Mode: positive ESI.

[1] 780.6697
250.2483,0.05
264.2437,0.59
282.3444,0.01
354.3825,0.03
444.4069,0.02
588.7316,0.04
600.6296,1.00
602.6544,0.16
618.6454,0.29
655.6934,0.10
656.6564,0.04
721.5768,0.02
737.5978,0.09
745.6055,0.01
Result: Composition C47H90NO7+; not identified further. A better scan would help confirm this. Eluted at 1434 s.

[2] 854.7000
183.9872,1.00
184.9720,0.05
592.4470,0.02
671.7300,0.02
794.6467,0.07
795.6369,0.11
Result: Tentative composition C50H97NO7P+. A better scan would help confirm this. Eluted at 1438 s.

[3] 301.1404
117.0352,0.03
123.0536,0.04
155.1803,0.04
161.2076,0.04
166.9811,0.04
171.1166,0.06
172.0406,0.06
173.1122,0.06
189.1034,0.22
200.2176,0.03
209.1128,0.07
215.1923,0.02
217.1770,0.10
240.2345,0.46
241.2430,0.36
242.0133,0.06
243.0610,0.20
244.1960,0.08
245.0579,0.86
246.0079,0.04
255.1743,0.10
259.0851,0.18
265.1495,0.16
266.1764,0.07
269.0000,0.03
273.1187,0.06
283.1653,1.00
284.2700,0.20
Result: Composition C16H22NaO4+; not identified further. This ion alone may not settle the call. Eluted at 1439 s.

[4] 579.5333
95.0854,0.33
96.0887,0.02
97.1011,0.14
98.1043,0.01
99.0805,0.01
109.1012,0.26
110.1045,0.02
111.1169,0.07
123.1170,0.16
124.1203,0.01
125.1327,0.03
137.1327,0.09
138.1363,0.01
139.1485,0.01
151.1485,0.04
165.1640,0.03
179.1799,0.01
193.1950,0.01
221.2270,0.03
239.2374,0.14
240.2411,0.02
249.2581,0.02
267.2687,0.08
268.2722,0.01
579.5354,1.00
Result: Tentative composition C37H71O4+. Eluted at 1440 s.
Peak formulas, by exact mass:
- 579.5354 precursor
- 267.2687 C18H35O+
- 249.2581 C18H33+
- 239.2374 C16H31O+
- 221.2270 C16H29+
- 165.1640 C12H21+
- 151.1485 C11H19+
- 137.1327 C10H17+
- 125.1327 C9H17+
- 123.1170 C9H15+
- 111.1169 C8H15+
- 109.1012 C8H13+
- 97.1011 C7H13+
- 95.0854 C7H11+

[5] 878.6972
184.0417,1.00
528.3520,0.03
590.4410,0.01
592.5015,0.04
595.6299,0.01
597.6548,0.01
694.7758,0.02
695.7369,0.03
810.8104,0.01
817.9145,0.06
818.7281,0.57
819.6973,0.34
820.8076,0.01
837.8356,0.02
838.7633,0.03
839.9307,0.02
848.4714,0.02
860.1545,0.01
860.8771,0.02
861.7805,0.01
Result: Tentative composition C52H97NO7P+. A better scan would help confirm this. Eluted at 1443 s.

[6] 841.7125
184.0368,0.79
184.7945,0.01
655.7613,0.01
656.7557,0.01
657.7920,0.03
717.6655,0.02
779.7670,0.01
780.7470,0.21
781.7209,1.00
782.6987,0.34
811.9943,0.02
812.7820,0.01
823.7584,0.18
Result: Tentative composition C49H98N2O6P+. A better scan would help confirm this. Eluted at 1446 s.

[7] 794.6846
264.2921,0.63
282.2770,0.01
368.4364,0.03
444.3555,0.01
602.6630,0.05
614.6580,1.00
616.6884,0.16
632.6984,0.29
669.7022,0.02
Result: A weak lead: HexCer 42:1;O2, C48H93NO8, [M+H-H2O]+. Eluted at 1459 s.
Peak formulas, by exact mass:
- 614.6580 C43H84N+
- 602.6630 C42H84N+

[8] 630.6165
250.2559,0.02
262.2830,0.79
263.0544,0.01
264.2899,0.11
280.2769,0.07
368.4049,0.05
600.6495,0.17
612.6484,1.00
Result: Likely inorganic or metal-containing ion. A better scan would help confirm this. Eluted at 1467 s.

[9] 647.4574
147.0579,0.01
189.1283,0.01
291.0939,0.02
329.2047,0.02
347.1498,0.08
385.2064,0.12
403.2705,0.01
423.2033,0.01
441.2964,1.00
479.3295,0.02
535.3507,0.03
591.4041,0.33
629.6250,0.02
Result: Composition C42H64O3P+; not identified further. A better scan would help confirm this. Eluted at 1471 s.

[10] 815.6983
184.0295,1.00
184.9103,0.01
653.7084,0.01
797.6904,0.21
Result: Tentative composition C47H96N2O6P+. Eluted at 1476 s.

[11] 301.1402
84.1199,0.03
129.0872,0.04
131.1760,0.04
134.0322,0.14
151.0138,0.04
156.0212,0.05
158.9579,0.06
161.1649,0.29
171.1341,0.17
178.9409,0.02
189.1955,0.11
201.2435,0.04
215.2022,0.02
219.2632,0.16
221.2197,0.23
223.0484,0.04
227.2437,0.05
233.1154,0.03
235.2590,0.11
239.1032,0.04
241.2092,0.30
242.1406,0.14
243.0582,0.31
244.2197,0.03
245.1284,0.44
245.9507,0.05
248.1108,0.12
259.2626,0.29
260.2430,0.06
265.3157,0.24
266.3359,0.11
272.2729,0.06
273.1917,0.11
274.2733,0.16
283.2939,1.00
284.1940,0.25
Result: Tentative composition C16H22NaO4+. A better scan would help confirm this. Eluted at 1478 s.

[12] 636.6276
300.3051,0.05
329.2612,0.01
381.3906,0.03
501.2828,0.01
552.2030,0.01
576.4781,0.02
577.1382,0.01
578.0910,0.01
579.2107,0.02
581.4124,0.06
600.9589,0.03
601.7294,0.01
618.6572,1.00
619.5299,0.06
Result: Tentative composition C41H82NO3+. This ion alone may not settle the call. Some main peaks are unassigned, so the spectrum may be mixed. Eluted at 1487 s.

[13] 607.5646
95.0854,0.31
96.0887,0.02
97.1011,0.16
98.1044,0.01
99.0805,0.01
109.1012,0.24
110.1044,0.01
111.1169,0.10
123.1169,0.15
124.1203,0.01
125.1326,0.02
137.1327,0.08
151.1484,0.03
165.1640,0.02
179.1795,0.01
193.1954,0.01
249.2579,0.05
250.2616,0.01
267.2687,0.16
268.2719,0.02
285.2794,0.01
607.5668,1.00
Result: Composition C39H75O4+; not identified further. Class: Glycerolipids. Eluted at 1493 s.
Peak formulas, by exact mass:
- 607.5668 precursor
- 267.2687 C18H35O+
- 249.2579 C18H33+
- 179.1795 C13H23+
- 165.1640 C12H21+
- 151.1484 C11H19+
- 137.1327 C10H17+
- 125.1326 C9H17+
- 123.1169 C9H15+
- 111.1169 C8H15+
- 109.1012 C8H13+
- 97.1011 C7H13+
- 95.0854 C7H11+

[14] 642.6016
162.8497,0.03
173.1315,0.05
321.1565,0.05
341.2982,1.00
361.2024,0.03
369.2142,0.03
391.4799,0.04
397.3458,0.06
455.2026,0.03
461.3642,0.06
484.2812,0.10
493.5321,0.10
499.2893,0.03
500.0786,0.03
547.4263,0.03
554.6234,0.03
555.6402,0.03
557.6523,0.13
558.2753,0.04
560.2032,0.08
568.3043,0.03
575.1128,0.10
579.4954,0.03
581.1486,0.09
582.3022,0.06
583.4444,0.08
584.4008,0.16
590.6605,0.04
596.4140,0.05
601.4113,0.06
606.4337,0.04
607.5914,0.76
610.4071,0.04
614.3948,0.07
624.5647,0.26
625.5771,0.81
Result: Composition C39H80NO5+; not identified further. Eluted at 1496 s.

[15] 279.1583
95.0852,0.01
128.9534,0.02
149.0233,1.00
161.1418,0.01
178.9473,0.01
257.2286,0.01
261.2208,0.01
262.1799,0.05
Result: Likely formula C16H22O4 ([M+H]+, ion C16H23O4+). Eluted at 1498 s.
Candidates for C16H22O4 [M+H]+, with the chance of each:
- Dibutyl phthalate, CCCCOC(=O)c1ccccc1C(=O)OCCCC (30%)
- Diisobutyl phthalate, CC(C)COC(=O)c1ccccc1C(=O)OCC(C)C (11%)
- MEHP, CCCCC(CC)COC(=O)c1ccccc1C(=O)O (7%)
- Octyl hydrogen phthalate, CCCCCCCCOC(=O)c1ccccc1C(=O)O (5%)
- something else (47%)
Peak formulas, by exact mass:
- 149.0233 C8H5O3+

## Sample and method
Acquired on: LTQ Velos ETD
Run type: pooled QC
Method: LC-MS/MS lipidomics positive mode
Data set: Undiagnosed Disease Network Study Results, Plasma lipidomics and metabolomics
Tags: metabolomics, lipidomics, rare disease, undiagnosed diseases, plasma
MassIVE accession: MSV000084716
